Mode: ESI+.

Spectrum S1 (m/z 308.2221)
'172.1685': 100 (C10H22NO+); '173.1714': 18; '155.1424': 11 (C10H19O+); '166.5295': 5
Interpretation: C18H30NO3+; most likely C18H29NO3 as [M+H]+. No structure assigned. It comes off at 8.8 min.
Possible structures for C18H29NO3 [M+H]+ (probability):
Dihydrocapsaicin, COc1cc(CNC(=O)CCCCCCC(C)C)ccc1O 0.27
N-[(4-hydroxy-3-methoxyphenyl)methyl]-7-methylnonanamide, CCC(C)CCCCCC(=O)NCc1ccc(O)c(OC)c1 0.03
none of these 0.70

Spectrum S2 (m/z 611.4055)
'273.1120': 100 (C16H17O4+); '271.0958': 52 (C16H15O4+); '259.0960': 30 (C15H15O4+); '274.1151': 26; '272.1006': 10; '260.0995': 6; '241.0868': 4; '399.1765': 4
Interpretation: [M+H]+ of C36H54N2O6, probably 6'',7''-dihydro-5',5'''-dicapsaicin, COc1cc(CNC(=O)CCCCC=CC(C)C)cc(-c2cc(CNC(=O)CCCCCCC(C)C)cc(OC)c2O)c1O. Likely class: Benzene and substituted derivatives. It comes off at 9.9 min.
Possible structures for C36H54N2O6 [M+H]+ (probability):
6'',7''-dihydro-5',5'''-dicapsaicin, COc1cc(CNC(=O)CCCCC=CC(C)C)cc(-c2cc(CNC(=O)CCCCCCC(C)C)cc(OC)c2O)c1O 0.72
none of these 0.28

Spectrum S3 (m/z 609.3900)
'273.1119': 100 (C16H17O4+); '259.0947': 23 (C15H15O4+); '271.0964': 15 (C16H15O4+); '274.1161': 12; '423.2150': 5 (C26H31O5+); '241.0848': 4 (C15H13O3+)
Interpretation: [M+H]+ of C36H52N2O6; best candidate, uncertain: COc1cc(CNC(=O)CCCCC=CC(C)C)cc(-c2cc(CNC(=O)CCCCC=CC(C)C)cc(OC)c2O)c1O. It comes off at 9.7 min.
Possible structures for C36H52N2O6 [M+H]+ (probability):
COc1cc(CNC(=O)CCCCC=CC(C)C)cc(-c2cc(CNC(=O)CCCCC=CC(C)C)cc(OC)c2O)c1O 0.54
COc1c(O)ccc(CNC(=O)CCCCC=CC(C)C)c1-c1c(CNC(=O)CCCCC=CC(C)C)ccc(O)c1OC 0.06
COc1cc(CNC(=O)CCCCC=CC(C)C)cc(-c2c(CNC(=O)CCCCC=CC(C)C)ccc(O)c2OC)c1O 0.06
COc1cc(CNC(=O)CCCCC=CC(C)C)ccc1Oc1cc(CNC(=O)CCCCC=CC(C)C)cc(OC)c1O 0.05
none of these 0.29

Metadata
MS platform: maXis
Study design: Interlaboratory ring trial of non-targeted LC-MS/MS of dissolved organic matter (DOM) from seawater and a cyanobacterial (algal) extract. Samples were mixed in predefined proportions and spiked with standards, then analysed in many laboratories to test comparability of data.
Method: positive mode, MS2, maXis
Run type: pooled QC
Study: DOM LCMS Interlab Ring Trial - Lab 10
